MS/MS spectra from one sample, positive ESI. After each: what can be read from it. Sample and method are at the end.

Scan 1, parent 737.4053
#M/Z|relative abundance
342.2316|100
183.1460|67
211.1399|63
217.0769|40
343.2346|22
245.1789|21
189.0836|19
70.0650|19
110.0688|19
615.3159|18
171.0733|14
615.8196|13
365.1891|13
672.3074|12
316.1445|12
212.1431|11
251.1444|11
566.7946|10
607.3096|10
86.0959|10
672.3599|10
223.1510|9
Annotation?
Small ions: 86.0959 C5H12N+, 70.0650 C4H8N+. Eluted at 4.5 min.

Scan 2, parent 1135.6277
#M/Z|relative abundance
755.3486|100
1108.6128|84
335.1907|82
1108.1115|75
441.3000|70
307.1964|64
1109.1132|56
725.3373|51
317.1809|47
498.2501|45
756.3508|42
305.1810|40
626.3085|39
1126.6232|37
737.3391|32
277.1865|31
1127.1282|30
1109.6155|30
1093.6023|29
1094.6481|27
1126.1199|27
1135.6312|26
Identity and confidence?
Losses from the precursor: HCN to 1108.6128. Eluted at 4.6 min.

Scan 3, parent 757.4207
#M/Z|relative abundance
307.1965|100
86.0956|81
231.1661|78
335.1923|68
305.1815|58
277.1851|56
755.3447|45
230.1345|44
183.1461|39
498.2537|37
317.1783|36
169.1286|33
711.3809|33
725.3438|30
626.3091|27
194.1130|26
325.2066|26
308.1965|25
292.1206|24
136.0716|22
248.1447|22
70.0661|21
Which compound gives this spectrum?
Losses from the precursor: C2H6O to 711.3809. Small ions: 86.0956 C5H12N+, 70.0661 C4H8N+. Eluted at 4.6 min.

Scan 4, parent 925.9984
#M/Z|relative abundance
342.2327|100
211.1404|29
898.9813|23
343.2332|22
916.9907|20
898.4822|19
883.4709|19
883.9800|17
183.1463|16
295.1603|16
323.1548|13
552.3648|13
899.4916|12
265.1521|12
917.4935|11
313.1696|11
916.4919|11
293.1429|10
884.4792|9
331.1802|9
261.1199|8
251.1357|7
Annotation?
Losses from the precursor: HCN to 898.9813. Eluted at 4.6 min.

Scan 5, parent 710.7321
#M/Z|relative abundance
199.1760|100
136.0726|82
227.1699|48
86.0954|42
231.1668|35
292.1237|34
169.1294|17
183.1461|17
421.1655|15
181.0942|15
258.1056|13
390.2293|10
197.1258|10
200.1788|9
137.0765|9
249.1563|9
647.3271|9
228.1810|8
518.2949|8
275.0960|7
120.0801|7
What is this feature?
Small ions: 120.0801 C8H10N+, 86.0954 C5H12N+. Eluted at 4.6 min.

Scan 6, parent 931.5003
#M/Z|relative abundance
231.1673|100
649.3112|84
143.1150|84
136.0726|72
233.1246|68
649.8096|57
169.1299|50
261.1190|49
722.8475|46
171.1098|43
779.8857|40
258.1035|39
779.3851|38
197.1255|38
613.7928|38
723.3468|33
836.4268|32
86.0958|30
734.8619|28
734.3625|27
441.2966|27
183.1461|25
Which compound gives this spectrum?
Small ions: 86.0958 C5H12N+. Eluted at 5.0 min.

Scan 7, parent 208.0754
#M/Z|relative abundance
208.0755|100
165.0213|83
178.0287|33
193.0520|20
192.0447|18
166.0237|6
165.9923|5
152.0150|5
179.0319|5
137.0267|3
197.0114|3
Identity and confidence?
Candidate ion formulas, none certain: C14H10NO+ 0.93. If right, neutral C14H9NO, [M+H]+. Eluted at 5.1 min.

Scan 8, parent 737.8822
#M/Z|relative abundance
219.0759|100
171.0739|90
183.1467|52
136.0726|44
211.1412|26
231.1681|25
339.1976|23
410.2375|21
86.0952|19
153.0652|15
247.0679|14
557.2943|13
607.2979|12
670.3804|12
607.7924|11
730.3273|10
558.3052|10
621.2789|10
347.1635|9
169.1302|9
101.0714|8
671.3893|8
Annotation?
Small ions: 101.0714 C4H9N2O+, 86.0952 C5H12N+. Eluted at 5.1 min.

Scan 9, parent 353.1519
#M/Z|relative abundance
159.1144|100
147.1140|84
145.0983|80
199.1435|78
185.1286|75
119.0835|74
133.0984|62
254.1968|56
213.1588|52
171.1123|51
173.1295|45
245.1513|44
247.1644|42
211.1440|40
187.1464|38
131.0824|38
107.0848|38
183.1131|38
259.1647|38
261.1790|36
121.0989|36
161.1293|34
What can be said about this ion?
Unknown. Eluted at 5.2 min.

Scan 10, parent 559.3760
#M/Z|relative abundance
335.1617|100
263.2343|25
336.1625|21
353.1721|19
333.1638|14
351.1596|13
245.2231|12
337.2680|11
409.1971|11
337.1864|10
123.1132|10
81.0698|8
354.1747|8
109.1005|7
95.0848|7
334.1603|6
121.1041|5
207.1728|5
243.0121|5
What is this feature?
Small ions: 109.1005 C8H13+, 81.0698 C6H9+. Eluted at 7.7 min.

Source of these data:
Sample origin: Mus musculus
Mass spectrometer: impact
Preparation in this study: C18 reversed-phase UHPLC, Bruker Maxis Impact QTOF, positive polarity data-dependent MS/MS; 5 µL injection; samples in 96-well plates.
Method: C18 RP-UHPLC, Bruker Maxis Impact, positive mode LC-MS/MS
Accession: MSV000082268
